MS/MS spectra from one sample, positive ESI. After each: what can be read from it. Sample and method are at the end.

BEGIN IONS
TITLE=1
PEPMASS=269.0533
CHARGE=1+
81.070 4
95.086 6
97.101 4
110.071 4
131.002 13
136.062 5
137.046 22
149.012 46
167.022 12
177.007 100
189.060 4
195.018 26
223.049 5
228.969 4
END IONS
Reads as metal adduct ion. A better scan would help confirm this. Retention 1.0 min.

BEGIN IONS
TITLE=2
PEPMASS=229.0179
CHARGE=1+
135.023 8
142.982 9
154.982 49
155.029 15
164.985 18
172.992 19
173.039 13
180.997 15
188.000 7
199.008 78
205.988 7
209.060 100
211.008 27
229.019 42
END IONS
Precursor loses H2O to 211.008, CH2O to 199.008. Retention 1.0 min.

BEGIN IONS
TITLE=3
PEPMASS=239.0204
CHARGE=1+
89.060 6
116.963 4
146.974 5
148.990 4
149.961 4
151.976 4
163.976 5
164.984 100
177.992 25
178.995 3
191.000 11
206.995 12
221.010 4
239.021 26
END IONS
Likely iron adduct ion: FeC6H15O6+. Retention 1.0 min.

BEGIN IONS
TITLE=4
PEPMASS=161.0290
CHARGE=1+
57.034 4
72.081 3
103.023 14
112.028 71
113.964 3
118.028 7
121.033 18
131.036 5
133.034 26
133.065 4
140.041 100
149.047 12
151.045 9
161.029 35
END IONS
Likely magnesium adduct ion: MgC5H8NO2Na+. Retention 1.0 min.

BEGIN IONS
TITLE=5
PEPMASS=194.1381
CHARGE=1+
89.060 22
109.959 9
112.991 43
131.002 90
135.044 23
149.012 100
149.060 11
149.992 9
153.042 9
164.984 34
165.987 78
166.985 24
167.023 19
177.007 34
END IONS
Best ion formula, uncertain: C8H20NO4+. A better scan would help confirm this. Much of the strong signal is not assigned to this ion. Retention 1.0 min.

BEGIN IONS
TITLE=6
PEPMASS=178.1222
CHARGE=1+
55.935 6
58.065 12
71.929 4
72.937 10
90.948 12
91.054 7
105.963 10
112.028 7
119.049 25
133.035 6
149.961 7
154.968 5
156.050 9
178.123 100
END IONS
Ion C11H16NO+, likely [M+H]+ of C11H15NO; structure open. Retention 1.0 min.

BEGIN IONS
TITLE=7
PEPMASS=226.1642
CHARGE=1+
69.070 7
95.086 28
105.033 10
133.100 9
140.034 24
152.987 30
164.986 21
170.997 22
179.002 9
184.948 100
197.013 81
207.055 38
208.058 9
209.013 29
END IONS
Fragments with one fitting formula: 95.086 C7H11+, 69.070 C5H9+. Retention 1.0 min.

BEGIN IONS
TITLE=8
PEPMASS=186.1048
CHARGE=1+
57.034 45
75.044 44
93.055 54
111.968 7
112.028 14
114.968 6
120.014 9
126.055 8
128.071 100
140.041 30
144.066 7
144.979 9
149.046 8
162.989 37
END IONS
Unknown. Retention 1.0 min.

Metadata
Species: Panthera pardus
Mass spectrometer: Q Exactive
Study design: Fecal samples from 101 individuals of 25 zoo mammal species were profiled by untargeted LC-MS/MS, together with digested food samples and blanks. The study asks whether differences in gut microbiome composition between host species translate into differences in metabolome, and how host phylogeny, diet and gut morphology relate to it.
Method: LC-MS/MS, Q Exactive, DDA
Material: feces
Extract: 50% methanol
Data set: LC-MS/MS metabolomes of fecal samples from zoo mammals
Tags: Feces
MassIVE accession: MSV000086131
